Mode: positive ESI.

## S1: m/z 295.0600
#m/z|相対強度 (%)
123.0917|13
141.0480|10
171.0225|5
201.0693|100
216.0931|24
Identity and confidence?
By mass alone: 123.0917 C7H11N2+. Tentative formulas, best first: C17H11O5+ 0.39; C9H15N2O7S+ 0.12. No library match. It comes off at 5.1 min.

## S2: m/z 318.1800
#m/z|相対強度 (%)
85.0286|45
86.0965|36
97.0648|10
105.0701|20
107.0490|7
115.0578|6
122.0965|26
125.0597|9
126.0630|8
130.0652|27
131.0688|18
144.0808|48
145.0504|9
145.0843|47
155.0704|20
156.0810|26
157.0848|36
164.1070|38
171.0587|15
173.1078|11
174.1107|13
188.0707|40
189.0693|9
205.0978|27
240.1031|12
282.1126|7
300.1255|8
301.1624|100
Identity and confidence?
By mass alone: 173.1078 C11H13N2+, 164.1070 C10H14NO+, 156.0810 C11H10N+, 155.0704 C8H11O3+, 144.0808 C10H10N+, 130.0652 C9H8N+, 125.0597 C7H9O2+, 122.0965 C8H12N+, 105.0701 C8H9+, 97.0648 C6H9O+, 86.0965 C5H12N+, 85.0286 C4H5O2+. No confident formula. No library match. It comes off at 5.1 min.

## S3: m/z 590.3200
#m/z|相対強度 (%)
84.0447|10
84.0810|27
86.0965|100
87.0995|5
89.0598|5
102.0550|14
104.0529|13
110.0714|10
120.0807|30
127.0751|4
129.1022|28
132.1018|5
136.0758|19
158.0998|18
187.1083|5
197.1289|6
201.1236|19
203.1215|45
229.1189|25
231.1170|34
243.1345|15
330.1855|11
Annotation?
By mass alone: 136.0758 C8H10NO+, 129.1022 C6H13N2O+, 120.0807 C8H10N+, 110.0714 C5H8N3+, 102.0550 C4H8NO2+, 89.0598 C4H9O2+, 86.0965 C5H12N+, 84.0810 C5H10N+, 84.0447 C4H6NO+. No confident formula. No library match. It comes off at 5.1 min.

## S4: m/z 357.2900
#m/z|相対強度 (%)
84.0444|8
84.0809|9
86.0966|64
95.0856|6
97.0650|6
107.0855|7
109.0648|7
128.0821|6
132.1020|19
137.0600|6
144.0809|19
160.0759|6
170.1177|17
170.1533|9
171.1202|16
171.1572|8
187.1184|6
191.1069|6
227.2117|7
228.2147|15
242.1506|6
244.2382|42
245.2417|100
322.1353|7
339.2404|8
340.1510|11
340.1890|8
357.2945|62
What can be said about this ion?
By mass alone: 144.0809 C10H10N+, 132.1020 C6H14NO2+, 128.0821 C5H10N3O+, 109.0648 C7H9O+, 107.0855 C8H11+, 97.0650 C6H9O+, 95.0856 C7H11+, 86.0966 C5H12N+, 84.0809 C5H10N+, 84.0444 C4H6NO+. No confident formula. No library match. It comes off at 5.2 min.

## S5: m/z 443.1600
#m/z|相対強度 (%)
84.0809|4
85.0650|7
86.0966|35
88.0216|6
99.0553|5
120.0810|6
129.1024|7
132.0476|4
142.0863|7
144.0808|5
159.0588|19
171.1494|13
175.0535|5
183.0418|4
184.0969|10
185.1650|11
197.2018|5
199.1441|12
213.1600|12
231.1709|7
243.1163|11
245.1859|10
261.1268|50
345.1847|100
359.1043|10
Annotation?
C16H32N2O8PS+; most likely C16H31N2O8PS as [M+H]+. No structure assigned. Class: Carboxylic acids and derivatives. It comes off at 5.2 min.
Assigned peaks: 84.0809 C5H10N+; 85.0650 C5H9O+; 86.0966 C5H12N+; 88.0216 C3H6NS+; 99.0553 C4H7N2O+; 120.0810 C8H10N+; 129.1024 C6H13N2O+; 132.0476 C5H10NOS+; 142.0863 C7H12NO2+; 144.0808 C10H10N+; 159.0588 C6H11N2OS+; 171.1494 C9H19N2O+; 183.0418 C5H12O5P+; 184.0969 C9H14NO3+; 185.1650 C10H21N2O+; 197.2018 C12H25N2+; 199.1441 C10H19N2O2+; 213.1600 C11H21N2O2+; 231.1709 C11H23N2O3+; 243.1163 C11H19N2O2S+; 245.1859 C12H25N2O3+; 261.1268 C11H21N2O3S+; 345.1847 C16H29N2O4S+ (H3PO4 lost); 359.1043 C11H24N2O7PS+ (C5H8O lost)

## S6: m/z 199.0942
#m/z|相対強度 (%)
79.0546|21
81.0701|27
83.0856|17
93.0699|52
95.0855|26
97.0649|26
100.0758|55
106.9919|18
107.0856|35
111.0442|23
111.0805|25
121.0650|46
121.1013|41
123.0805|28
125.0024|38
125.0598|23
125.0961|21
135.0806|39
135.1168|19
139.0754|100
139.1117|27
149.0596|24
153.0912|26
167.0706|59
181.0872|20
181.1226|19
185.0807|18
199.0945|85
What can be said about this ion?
By mass alone: 125.0598 C7H9O2+, 83.0856 C6H11+. No confident formula. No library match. It comes off at 5.2 min.

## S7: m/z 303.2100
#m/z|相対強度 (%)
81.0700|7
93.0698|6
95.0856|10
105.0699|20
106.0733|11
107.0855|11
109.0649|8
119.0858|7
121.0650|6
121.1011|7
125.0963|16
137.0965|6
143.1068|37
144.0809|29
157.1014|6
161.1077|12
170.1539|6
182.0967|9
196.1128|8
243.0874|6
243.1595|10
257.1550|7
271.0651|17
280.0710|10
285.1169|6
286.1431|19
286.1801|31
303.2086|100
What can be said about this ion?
By mass alone: 157.1014 C12H13+, 143.1068 C8H15O2+, 125.0963 C8H13O+, 121.1011 C9H13+, 119.0858 C9H11+, 107.0855 C8H11+, 105.0699 C8H9+, 95.0856 C7H11+, 93.0698 C7H9+, 81.0700 C6H9+. No confident formula. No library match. It comes off at 5.3 min.

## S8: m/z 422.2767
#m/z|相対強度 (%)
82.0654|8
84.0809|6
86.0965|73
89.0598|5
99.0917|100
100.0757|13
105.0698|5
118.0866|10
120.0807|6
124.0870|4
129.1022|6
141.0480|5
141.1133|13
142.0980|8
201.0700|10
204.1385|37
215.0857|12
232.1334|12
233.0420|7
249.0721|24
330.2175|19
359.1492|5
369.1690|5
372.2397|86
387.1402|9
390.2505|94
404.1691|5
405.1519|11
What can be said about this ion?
Tentative composition C21H36N5O4+. Class: Carboxylic acids and derivatives. It comes off at 5.3 min.
Assigned peaks: 82.0654 C5H8N+; 84.0809 C5H10N+; 86.0965 C5H12N+; 99.0917 C5H11N2+; 100.0757 C5H10NO+; 105.0698 C8H9+; 118.0866 C5H12NO2+; 120.0807 C8H10N+; 124.0870 C6H10N3+; 129.1022 C6H13N2O+; 141.1133 C6H13N4+; 142.0980 C6H12N3O+; 201.0700 C16H9+; 204.1385 C13H18NO+; 215.0857 C17H11+; 232.1334 C14H18NO2+; 330.2175 C19H28N3O2+ (C2H8N2O2 lost); 372.2397 C20H30N5O2+ (CH6O2 lost); 390.2505 C20H32N5O3+ (CH4O lost)

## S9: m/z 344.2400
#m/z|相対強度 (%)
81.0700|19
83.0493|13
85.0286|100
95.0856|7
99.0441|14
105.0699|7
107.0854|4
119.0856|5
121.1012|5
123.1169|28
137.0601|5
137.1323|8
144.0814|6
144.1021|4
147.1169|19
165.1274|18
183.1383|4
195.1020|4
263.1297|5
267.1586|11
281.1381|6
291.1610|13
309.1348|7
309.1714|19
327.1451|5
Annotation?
By mass alone: 147.1169 C11H15+, 144.0814 C10H10N+, 137.1323 C10H17+, 123.1169 C9H15+, 121.1012 C9H13+, 105.0699 C8H9+, 99.0441 C5H7O2+, 95.0856 C7H11+, 85.0286 C4H5O2+, 83.0493 C5H7O+, 81.0700 C6H9+. No confident formula. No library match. It comes off at 5.3 min.

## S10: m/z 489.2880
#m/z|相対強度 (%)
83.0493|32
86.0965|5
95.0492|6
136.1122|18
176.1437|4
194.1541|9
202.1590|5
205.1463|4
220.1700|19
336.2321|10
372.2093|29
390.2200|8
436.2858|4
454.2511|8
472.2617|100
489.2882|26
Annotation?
Losses from the precursor: NH3 to 472.2617. By mass alone: 136.1122 C9H14N+, 95.0492 C6H7O+, 86.0965 C5H12N+, 83.0493 C5H7O+. Tentative formulas, best first: C26H41N4O3S+ 0.23; C28H42ClN2O3+ 0.16; C29H37N4O3+ 0.14. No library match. It comes off at 5.3 min.

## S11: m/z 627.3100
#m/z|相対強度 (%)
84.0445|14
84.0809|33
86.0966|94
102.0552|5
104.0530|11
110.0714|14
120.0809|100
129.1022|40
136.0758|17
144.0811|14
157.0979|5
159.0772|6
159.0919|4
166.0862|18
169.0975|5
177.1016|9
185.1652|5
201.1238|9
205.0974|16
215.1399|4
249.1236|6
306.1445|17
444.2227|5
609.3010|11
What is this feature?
Losses from the precursor: H2O to 609.3010. By mass alone: 144.0811 C10H10N+, 136.0758 C8H10NO+, 129.1022 C6H13N2O+, 120.0809 C8H10N+, 110.0714 C5H8N3+, 86.0966 C5H12N+, 84.0809 C5H10N+, 84.0445 C4H6NO+. Tentative formulas, best first: C26H43N8O10+ 0.10; C34H47N2O7S+ 0.09. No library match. It comes off at 5.3 min.

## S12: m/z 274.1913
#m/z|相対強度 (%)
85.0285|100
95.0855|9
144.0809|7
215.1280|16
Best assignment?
By mass alone: 144.0809 C10H10N+, 95.0855 C7H11+. No confident formula. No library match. It comes off at 5.4 min.

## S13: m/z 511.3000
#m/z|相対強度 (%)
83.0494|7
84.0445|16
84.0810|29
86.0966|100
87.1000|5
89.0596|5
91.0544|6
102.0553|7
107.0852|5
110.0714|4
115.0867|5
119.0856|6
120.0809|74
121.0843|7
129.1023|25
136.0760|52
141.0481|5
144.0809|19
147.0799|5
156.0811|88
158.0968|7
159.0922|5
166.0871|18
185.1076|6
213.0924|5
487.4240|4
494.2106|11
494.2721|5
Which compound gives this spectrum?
By mass alone: 166.0871 C9H12NO2+, 159.0922 C10H11N2+, 158.0968 C11H12N+, 156.0811 C11H10N+, 144.0809 C10H10N+, 136.0760 C8H10NO+, 129.1023 C6H13N2O+, 120.0809 C8H10N+, 119.0856 C9H11+, 115.0867 C5H11N2O+, 107.0852 C8H11+, 102.0553 C4H8NO2+, 91.0544 C7H7+, 86.0966 C5H12N+, 84.0810 C5H10N+, 84.0445 C4H6NO+, 83.0494 C5H7O+. Tentative formulas, best first: C26H43N2O8+ 0.28; C30H43N2O3S+ 0.16. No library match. It comes off at 5.4 min.

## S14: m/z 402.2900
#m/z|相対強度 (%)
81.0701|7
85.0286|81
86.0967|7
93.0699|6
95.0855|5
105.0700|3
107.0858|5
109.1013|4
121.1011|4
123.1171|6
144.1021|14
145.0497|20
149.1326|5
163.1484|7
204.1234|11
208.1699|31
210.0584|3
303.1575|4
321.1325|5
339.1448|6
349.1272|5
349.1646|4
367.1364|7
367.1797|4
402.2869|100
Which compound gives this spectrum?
By mass alone: 163.1484 C12H19+, 149.1326 C11H17+, 144.1021 C7H14NO2+, 123.1171 C9H15+, 107.0858 C8H11+, 95.0855 C7H11+, 93.0699 C7H9+, 86.0967 C5H12N+, 85.0286 C4H5O2+, 81.0701 C6H9+. No confident formula. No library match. It comes off at 5.4 min.

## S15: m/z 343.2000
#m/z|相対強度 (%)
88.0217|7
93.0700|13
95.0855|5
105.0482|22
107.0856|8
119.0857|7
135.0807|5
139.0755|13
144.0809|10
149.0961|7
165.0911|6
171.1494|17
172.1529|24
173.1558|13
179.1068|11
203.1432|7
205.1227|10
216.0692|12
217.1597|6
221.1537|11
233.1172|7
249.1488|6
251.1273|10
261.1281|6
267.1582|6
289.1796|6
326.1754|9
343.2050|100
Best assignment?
By mass alone: 171.1494 C9H19N2O+, 149.0961 C10H13O+, 144.0809 C10H10N+, 135.0807 C9H11O+, 119.0857 C9H11+, 107.0856 C8H11+, 95.0855 C7H11+, 93.0700 C7H9+. No confident formula. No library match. It comes off at 5.5 min.

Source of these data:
Source given for the study: environmental samples
Instrument: Q Exactive
Material: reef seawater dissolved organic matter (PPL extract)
Setting: coral reef, Moorea
Extract: solid-phase extraction (PPL)
Study: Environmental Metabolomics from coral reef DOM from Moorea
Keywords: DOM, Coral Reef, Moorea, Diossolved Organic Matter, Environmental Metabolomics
